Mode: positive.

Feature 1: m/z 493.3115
493.313	100	C26H46NaO7+ (precursor)
491.305	12
491.264	7
426.793	6
293.134	8	C14H22NaO5+
291.162	6
263.126	8
251.089	6
209.075	10
195.099	6	C9H16NaO3+
191.069	5
179.066	7	C8H12NaO3+
177.088	6	C9H14NaO2+
137.056	14	C6H10NaO2+
123.040	15
111.082	8
Interpretation: Best ion formula, uncertain: C26H46NaO7+. A better scan would help confirm this. Confidence 0.69. Elutes at 10.8 min.

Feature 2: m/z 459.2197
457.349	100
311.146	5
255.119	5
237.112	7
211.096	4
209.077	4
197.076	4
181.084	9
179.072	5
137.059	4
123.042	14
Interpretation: Best ion formula, uncertain: C20H36NaO10+. This ion alone may not settle the call. Some main peaks are unassigned, so the spectrum may be mixed. Elutes at 11.5 min.

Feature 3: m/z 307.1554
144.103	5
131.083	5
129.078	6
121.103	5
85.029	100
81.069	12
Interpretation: Fragments with one fitting formula: 144.103 C7H14NO2+, 85.029 C4H5O2+. Elutes at 3.9 min.

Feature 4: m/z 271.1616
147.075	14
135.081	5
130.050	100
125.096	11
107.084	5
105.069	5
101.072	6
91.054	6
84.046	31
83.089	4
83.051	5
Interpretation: Fragments with one fitting formula: 147.075 C5H11N2O3+, 101.072 C4H9N2O+. Elutes at 3.4 min.

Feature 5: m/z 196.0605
182.045	5	C8H8NO4+ (loss of CH2)
151.061	3
140.046	58
138.064	1
122.036	8
121.030	100
113.029	1
112.050	4
111.044	26	C6H7O2+ (loss of C3H3NO2)
97.023	2
93.033	17	C6H5O+
71.026	1
69.043	2
65.039	8	C5H5+
Interpretation: Ion formula C9H10NO4+; adduct and structure open. Confidence 1.00. Elutes at 0.8 min.

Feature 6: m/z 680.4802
678.479	6
677.475	13
677.401	7
665.459	8
664.457	24
663.454	59	C42H64O4P+ (loss of NH3)
609.396	9
608.395	30
607.393	69	C38H56O4P+ (loss of C4H11N)
552.336	33
551.328	100	C34H48O4P+
496.265	31	C29H39NO4P+
495.264	61	C30H40O4P+
439.205	18	C26H32O4P+
437.215	6
295.117	6
269.133	5	C21H17+
237.108	6
Interpretation: Best ion formula, uncertain: C42H67NO4P+. Likely class: Organic phosphoric acids and derivatives. Confidence 0.86. Elutes at 10.9 min.

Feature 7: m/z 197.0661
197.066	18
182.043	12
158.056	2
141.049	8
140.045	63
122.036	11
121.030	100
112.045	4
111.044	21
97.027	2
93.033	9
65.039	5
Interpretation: Tentatively 1,7-dimethyluric acid, Cn1c(=O)[nH]c2[nH]c(=O)n(C)c2c1=O (C7H8N4O3, [M+H]+). Elutes at 0.8 min.

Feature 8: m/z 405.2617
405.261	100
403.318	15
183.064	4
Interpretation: Best ion formula, uncertain: C22H38NaO5+. A better scan would help confirm this. Elutes at 8.0 min.

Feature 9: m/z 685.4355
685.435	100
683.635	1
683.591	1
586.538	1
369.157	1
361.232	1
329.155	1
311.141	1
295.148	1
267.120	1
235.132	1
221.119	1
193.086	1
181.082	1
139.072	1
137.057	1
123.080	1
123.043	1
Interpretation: Best ion formula, uncertain: C42H63NaO4P+. This ion alone may not settle the call. Elutes at 10.9 min.

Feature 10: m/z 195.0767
138.066	4
121.030	11
120.044	100	C7H6NO+ from *C(=O)c1ccc(N)cc1
92.050	42	C6H6N+ from *c1ccc(N)cc1
65.039	4	C5H5+
Interpretation: [M+H]+ of C9H10N2O3, probably 4-Aminohippuric acid, Nc1ccc(C(=O)NCC(=O)O)cc1. Likely class: Benzene and substituted derivatives. Confidence 0.82. Elutes at 0.7 min.
Possible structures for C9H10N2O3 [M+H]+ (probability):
4-Aminohippuric acid, Nc1ccc(C(=O)NCC(=O)O)cc1: 0.82
none of these: 0.18

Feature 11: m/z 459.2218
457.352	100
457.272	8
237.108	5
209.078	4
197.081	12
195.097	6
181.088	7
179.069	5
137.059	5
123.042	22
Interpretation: Probably not a sample metabolite as such: magnesium adduct ion, MgC16H38N3O8Cl+. A better scan would help confirm this. Confidence 0.83. Elutes at 11.1 min.

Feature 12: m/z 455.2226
453.356	40
453.259	40
453.212	83
365.199	49
325.166	49
294.106	39	C17H16N3S+
252.125	38
237.112	58
195.099	88	C7H11N6O+
181.083	79	C6H9N6O+
163.074	42
137.058	71	C8H9O2+
123.042	100
Interpretation: Best ion formula, uncertain: C23H31N6O2S+. A better scan would help confirm this. Confidence 0.69. Elutes at 11.0 min.

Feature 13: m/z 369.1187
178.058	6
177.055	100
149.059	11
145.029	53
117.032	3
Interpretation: Formula candidates: C18H17N4O5+ (100% of fragment height). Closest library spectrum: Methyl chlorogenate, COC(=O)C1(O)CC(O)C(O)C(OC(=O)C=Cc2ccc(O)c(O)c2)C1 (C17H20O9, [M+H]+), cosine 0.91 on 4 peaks; too weak to name it. Elutes at 2.2 min.

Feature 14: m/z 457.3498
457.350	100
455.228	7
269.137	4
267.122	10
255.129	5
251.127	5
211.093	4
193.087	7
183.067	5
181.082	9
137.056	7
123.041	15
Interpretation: Best ion formula, uncertain: C26H49O6+. A better scan would help confirm this. Elutes at 11.5 min.

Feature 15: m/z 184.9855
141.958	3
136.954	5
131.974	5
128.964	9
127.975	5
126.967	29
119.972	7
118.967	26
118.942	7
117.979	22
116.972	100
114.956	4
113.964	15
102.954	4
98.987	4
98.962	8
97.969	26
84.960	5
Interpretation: Likely inorganic or metal-containing ion. Confidence 0.80. Elutes at 12.2 min.

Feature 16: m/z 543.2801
332.230	28
331.228	100	C21H31O3+
314.218	9
313.215	37	C21H29O2+
295.204	13	C21H27O+
283.208	18
272.207	17
271.206	79	C19H27O+
269.191	7	C19H25O+
254.198	15
253.195	26	C19H25+
161.096	8	C11H13O+
159.027	8	C6H7O5+
157.100	6	C12H13+
149.130	7
141.019	36	C6H5O4+
131.032	8	C5H7O4+
113.022	7	C5H5O3+
Interpretation: Tentatively Cortolone-3-glucuronide, CC12CC(OC3OC(C(=O)O)C(O)C(O)C3O)CCC1CCC1C2C(=O)CC2(C)C1CCC2(O)C(O)CO or a related isomer (C27H42O11, [M+H]+). Likely class: Steroids and steroid derivatives. Confidence 0.51. Elutes at 3.9 min.
Possible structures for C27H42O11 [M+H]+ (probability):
CC12CCC(OC3OC(C(=O)O)C(O)C(O)C3O)CC1CCC1C2C(=O)CC2(C)C1CCC2(O)C(O)CO: 0.23
Cortolone-3-glucuronide, CC12CC(OC3OC(C(=O)O)C(O)C(O)C3O)CCC1CCC1C2C(=O)CC2(C)C1CCC2(O)C(O)CO: 0.13
CC12CCC(O)CC1CCC1C2C(O)CC2(C)C1CCC2(O)C(=O)COC1OC(C(=O)O)C(O)C(O)C1O: 0.05
none of these: 0.59

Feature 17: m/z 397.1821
397.182	80	C18H30NaO8+ (precursor)
337.122	33	C15H22NaO7+ (loss of C3H8O)
323.151	36	C17H23O6+ (loss of CH7NaO2)
278.185	33
267.122	45
266.108	41
251.123	32	C12H20NaO4+
223.099	29
209.077	100	C9H14NaO4+
205.082	36	C10H14NaO3+
193.082	52	C9H14NaO3+
183.065	31	C9H11O4+
179.065	29
137.062	49
123.043	73
Interpretation: C18H30NaO8+; most likely C18H30O8 as [M+Na]+. No structure assigned. A better scan would help confirm this. Confidence 0.91. Elutes at 12.0 min.

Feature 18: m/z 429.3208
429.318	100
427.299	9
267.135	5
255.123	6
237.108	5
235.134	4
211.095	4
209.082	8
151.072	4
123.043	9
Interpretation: Best ion formula, uncertain: C24H45O6+. A better scan would help confirm this. Elutes at 11.3 min.

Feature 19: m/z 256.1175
256.118	12	C12H18NO5+ (precursor)
197.043	7	C9H9O5+ (loss of C3H9N)
144.102	14	C7H14NO2+
113.023	5	C5H5O3+
95.012	16	C5H3O2+
85.029	100	C4H5O2+
84.081	4	C5H10N+
Interpretation: Tentatively 2-furoylcarnitine, C[N+](C)(C)CC(CC(=O)[O-])OC(=O)c1ccco1 (C12H17NO5, [M+H]+). Confidence 0.64. Elutes at 0.5 min.
Possible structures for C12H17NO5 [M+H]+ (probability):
2-furoylcarnitine, C[N+](C)(C)CC(CC(=O)[O-])OC(=O)c1ccco1: 0.64
none of these: 0.36

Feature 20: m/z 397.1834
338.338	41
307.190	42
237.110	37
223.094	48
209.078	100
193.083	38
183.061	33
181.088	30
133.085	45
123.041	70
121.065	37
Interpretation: Best ion formula, uncertain: C20H29O8+. A better scan would help confirm this. Some main peaks are unassigned, so the spectrum may be mixed. Elutes at 10.9 min.

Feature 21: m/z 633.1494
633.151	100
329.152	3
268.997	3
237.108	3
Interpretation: Likely siloxane background ion. A better scan would help confirm this. Confidence 0.93. Elutes at 8.8 min.

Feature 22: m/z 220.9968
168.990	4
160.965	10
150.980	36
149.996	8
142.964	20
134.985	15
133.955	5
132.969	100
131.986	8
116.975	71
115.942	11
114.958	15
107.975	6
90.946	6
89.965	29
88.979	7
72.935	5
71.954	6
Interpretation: Likely inorganic or metal-containing ion. Confidence 0.80. Elutes at 12.4 min.

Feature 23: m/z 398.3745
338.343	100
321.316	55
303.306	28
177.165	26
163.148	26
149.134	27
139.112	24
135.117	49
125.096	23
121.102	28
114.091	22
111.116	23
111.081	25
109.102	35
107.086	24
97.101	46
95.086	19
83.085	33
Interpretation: Fragments with one fitting formula: 163.148 C12H19+, 149.134 C11H17+, 135.117 C10H15+, 121.102 C9H13+, 111.116 C8H15+, 109.102 C8H13+, 107.086 C8H11+, 97.101 C7H13+, 95.086 C7H11+, 83.085 C6H11+. Formula candidates: C23H48N3O2+ (100% of fragment height). Elutes at 9.2 min.

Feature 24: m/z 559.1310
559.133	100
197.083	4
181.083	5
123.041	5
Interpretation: Likely siloxane background ion. A better scan would help confirm this. Confidence 0.93. Elutes at 8.3 min.

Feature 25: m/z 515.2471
513.349	45
513.247	44
325.163	43
309.165	42
307.151	45
255.126	40
251.083	51	C15H11N2O2+
237.112	63
235.130	70
223.094	73
211.091	53	C6H15N2O6+
197.079	96
193.082	47
183.062	49
181.079	56
137.057	66
123.041	100
121.066	44	C8H9O+
Interpretation: Best ion formula, uncertain: C21H35N6O9+. This spectrum alone may not be enough to confirm it. Confidence 0.69. Elutes at 11.6 min.

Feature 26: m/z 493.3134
493.310	100	C26H46NaO7+ (precursor)
311.146	5
193.082	5	C9H14NaO3+
179.063	5
165.051	5	C7H10NaO3+
123.043	14
Interpretation: Best ion formula, uncertain: C26H46NaO7+. A better scan would help confirm this. Confidence 0.69. Elutes at 11.7 min.

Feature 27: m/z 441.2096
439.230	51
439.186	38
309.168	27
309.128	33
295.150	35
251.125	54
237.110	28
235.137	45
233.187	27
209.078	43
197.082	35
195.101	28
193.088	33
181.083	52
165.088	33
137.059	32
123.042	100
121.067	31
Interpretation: Neutral losses: C5H8O4 to 309.168, C6H10O4 to 295.150. Elutes at 10.9 min.

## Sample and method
Organism: Homo sapiens
Instrument: maXis
Study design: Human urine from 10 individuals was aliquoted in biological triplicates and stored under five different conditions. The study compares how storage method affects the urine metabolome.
Material: urine
Treatment: storage in freezer for 1 month
Dataset: Urine Storage Study 5.16.22
MassIVE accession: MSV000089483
